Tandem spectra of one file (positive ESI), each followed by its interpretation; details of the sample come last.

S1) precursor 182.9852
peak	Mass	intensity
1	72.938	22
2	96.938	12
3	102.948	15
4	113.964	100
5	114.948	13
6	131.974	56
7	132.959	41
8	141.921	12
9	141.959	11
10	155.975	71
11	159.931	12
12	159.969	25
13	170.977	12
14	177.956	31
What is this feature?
Reads as inorganic or metal-containing ion. Confidence 0.80. It comes off at 15.1 min.

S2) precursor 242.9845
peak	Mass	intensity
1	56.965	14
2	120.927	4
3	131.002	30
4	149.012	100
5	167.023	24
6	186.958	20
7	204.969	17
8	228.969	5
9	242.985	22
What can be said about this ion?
Reads as metal adduct ion. Confidence 0.74. It comes off at 15.3 min.

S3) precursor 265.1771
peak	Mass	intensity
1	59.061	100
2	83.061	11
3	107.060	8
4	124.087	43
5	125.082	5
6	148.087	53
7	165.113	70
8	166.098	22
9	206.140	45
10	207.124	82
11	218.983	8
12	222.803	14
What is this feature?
Low-mass fragments fit 166.098 C8H12N3O+, 165.113 C8H13N4+, 148.087 C8H10N3+, 125.082 C5H9N4+, 124.087 C6H10N3+. Formula: undetermined. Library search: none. It comes off at 14.8 min.

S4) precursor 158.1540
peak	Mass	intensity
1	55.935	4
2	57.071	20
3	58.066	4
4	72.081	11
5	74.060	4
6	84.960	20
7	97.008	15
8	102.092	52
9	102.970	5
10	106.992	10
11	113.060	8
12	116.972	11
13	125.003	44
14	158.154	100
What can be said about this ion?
Ion C9H20NO+, likely [M+H]+ of C9H19NO; structure open. It comes off at 14.9 min.

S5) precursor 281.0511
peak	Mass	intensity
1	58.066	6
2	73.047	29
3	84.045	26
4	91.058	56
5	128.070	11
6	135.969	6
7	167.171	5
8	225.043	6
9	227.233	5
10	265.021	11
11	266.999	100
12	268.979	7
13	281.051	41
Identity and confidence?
Reads as siloxane background ion. Confidence 0.95. It comes off at 15.0 min.

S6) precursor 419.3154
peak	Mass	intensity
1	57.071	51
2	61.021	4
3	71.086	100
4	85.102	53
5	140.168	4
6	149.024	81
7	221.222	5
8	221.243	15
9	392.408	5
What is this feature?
Tentative formulas, best first: C26H43O4+, score 0.83. If right, neutral C26H42O4, [M+H]+. Under C26H43O4+: peaks explained: 149.024 C8H5O3+, 85.102 C6H13+, 71.086 C5H11+, 57.071 C4H9+. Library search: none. It comes off at 15.3 min.

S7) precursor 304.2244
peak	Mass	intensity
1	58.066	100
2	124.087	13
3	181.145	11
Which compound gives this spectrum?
Ion C15H26N7+, likely [M+H]+ of C15H25N7; structure open. Confidence 0.78. It comes off at 14.8 min.
Peaks: m/z 58.066 C3H8N+; m/z 124.087 C6H10N3+; m/z 181.145 C9H17N4+

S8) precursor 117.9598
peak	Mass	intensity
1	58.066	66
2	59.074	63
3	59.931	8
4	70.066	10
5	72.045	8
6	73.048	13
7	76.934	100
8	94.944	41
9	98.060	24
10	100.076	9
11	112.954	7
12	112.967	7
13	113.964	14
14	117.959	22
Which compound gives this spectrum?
Formula: undetermined. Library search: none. It comes off at 14.9 min.

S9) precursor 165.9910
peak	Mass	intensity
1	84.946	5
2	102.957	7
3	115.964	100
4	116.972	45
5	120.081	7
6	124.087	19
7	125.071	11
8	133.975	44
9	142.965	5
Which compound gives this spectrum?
Reads as inorganic or metal-containing ion. Confidence 0.80. It comes off at 14.8 min.

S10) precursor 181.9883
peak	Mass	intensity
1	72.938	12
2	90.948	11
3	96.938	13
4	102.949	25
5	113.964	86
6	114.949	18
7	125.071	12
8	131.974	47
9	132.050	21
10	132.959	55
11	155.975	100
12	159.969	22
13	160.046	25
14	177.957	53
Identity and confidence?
Reads as inorganic or metal-containing ion. Confidence 0.80. It comes off at 14.9 min.

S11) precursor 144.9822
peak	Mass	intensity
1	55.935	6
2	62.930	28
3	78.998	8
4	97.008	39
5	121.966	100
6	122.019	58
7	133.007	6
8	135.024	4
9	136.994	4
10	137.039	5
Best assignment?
Reads as inorganic or metal-containing ion. A better scan would help confirm this. Confidence 0.78. It comes off at 15.3 min.

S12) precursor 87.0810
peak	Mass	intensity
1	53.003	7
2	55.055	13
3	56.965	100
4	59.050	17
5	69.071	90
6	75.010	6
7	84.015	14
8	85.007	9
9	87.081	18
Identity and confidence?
Losses from the precursor: H2O to 69.071, C2H4 to 59.050, CH4O to 55.055. Formula: undetermined. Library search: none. It comes off at 15.2 min.

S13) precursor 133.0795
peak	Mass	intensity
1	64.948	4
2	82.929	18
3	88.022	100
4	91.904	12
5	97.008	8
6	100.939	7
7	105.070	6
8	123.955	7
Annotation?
Losses from the precursor: C2H7N to 88.022. Tentative formulas, best first: C5H13N2S+, score 0.16. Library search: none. It comes off at 15.2 min.

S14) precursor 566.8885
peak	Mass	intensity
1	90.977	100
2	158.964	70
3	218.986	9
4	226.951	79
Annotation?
Reads as inorganic or metal-containing ion. Confidence 0.80. It comes off at 14.8 min.

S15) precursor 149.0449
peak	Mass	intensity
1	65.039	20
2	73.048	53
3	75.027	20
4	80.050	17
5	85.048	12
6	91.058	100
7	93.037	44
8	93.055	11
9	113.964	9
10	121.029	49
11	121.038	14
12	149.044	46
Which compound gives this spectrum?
Low-mass fragments fit 93.055 C3H9O3+, 80.050 C5H6N+. Formula: undetermined. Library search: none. It comes off at 14.9 min.

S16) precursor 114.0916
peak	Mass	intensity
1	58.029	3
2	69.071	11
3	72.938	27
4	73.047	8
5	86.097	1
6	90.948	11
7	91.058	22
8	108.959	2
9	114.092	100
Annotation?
Ion formula probably C6H12NO+. This spectrum alone may not be enough to confirm it. It comes off at 15.4 min.

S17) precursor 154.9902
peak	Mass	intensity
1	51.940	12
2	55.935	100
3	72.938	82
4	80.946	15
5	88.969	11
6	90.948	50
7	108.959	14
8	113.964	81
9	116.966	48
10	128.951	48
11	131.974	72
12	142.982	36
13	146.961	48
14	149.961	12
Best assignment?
Reads as inorganic or metal-containing ion. Confidence 0.80. It comes off at 15.4 min.

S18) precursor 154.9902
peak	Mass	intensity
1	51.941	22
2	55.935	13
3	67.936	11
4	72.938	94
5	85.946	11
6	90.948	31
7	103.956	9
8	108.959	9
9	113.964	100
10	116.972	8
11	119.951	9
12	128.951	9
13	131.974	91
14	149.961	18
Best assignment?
Reads as inorganic or metal-containing ion. Confidence 0.80. It comes off at 15.0 min.

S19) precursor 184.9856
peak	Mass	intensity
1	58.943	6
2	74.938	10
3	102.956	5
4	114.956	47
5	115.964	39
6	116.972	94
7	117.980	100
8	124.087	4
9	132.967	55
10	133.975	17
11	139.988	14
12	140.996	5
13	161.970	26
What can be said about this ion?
Reads as inorganic or metal-containing ion. Confidence 0.80. It comes off at 14.9 min.

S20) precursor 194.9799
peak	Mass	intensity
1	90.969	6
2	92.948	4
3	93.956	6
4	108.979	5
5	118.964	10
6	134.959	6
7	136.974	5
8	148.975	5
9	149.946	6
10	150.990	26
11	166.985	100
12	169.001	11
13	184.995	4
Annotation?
Reads as inorganic or metal-containing ion. Confidence 0.80. It comes off at 14.9 min.

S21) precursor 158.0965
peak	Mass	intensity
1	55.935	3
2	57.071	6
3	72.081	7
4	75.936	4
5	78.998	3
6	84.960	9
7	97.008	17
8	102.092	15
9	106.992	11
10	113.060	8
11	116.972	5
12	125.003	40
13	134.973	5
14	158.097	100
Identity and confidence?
Formula: undetermined. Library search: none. It comes off at 15.1 min.

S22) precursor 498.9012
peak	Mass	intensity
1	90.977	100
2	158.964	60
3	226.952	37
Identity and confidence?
Likely salt cluster ion: C7H3O10F6Na6+. Confidence 0.96. It comes off at 14.8 min.

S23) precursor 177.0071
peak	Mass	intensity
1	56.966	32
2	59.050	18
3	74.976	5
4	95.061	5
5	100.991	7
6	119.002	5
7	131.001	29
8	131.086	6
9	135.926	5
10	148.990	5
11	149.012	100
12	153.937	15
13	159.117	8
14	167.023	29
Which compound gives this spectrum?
Likely calcium adduct ion: CaC4H9O5+. Confidence 0.97. It comes off at 15.0 min.

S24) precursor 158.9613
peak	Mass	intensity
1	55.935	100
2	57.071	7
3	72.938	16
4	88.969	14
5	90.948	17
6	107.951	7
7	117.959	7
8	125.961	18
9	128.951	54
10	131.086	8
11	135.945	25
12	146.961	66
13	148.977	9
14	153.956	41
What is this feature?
Reads as inorganic or metal-containing ion. Confidence 0.80. It comes off at 15.2 min.

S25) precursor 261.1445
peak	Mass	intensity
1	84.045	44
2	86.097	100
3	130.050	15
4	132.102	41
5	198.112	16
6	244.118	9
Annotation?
Tentatively 2-[[(4S)-4-amino-4-carboxybutanoyl]amino]hexanoic acid, CCCCC(NC(=O)CCC(N)C(=O)O)C(=O)O or a related isomer (C11H20N2O5, [M+H]+). Likely class: Carboxylic acids and derivatives. Confidence 0.51. It comes off at 14.9 min.
Candidates for C11H20N2O5 [M+H]+, with the chance of each: gamma-Glutamylleucine, CC(C)CC(NC(=O)CCC(N)C(=O)O)C(=O)O 0.30; gamma-Glu-Ile, CCC(C)C(NC(=O)CCC(N)C(=O)O)C(=O)O 0.15; 2-[[(4S)-4-amino-4-carboxybutanoyl]amino]hexanoic acid, CCCCC(NC(=O)CCC(N)C(=O)O)C(=O)O 0.08; none of these 0.47
Peaks: m/z 84.045 C4H6NO+; m/z 86.097 C5H12N+; m/z 130.050 C5H8NO3+; m/z 132.102 C6H14NO2+; m/z 198.112 C10H16NO3+ loss of CH5NO2; m/z 244.118 C11H18NO5+ loss of NH3

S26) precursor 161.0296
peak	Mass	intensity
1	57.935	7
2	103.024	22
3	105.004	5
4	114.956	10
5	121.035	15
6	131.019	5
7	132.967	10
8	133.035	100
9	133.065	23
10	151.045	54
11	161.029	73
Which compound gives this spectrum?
Likely magnesium adduct ion: MgC4H9O5+. A better scan would help confirm this. Confidence 0.92. It comes off at 14.8 min.

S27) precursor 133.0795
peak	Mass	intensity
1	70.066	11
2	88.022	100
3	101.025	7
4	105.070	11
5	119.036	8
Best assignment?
Ion C5H13N2S+, likely [M+H]+ of C5H12N2S; structure open. Confidence 0.86. It comes off at 14.8 min.
Candidates for C5H12N2S [M+H]+, with the chance of each: Tetramethylthiourea, CN(C)C(=S)N(C)C 0.07; N,N'-Diethylthiourea, CCNC(=S)NCC 0.06; none of these 0.87
Peaks: m/z 70.066 C4H8N+ loss of CH5NS; m/z 88.022 C3H6NS+ loss of C2H7N

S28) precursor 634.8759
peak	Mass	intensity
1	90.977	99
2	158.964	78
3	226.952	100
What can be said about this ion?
Reads as inorganic or metal-containing ion. Confidence 0.80. It comes off at 14.8 min.

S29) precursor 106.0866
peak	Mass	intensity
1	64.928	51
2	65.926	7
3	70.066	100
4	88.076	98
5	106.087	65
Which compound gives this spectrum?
Likely Diethanolamine, OCCNCCO (C4H11NO2, [M+H]+). Likely class: Organonitrogen compounds. Confidence 0.87. It comes off at 15.4 min.
Candidates for C4H11NO2 [M+H]+, with the chance of each: Diethanolamine, OCCNCCO 0.87; none of these 0.13
Peaks: m/z 70.066 C4H8N+ loss of 2 H2O; m/z 88.076 C4H10NO+ loss of H2O; m/z 106.087 C4H12NO2+ precursor

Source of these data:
Species: Synechococcus elongatus
MS platform: Q Exactive HF
Preparation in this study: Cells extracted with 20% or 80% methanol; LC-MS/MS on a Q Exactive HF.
Genotype: wild type
Extract: 20% methanol
Strain: PCC 7942
Dataset: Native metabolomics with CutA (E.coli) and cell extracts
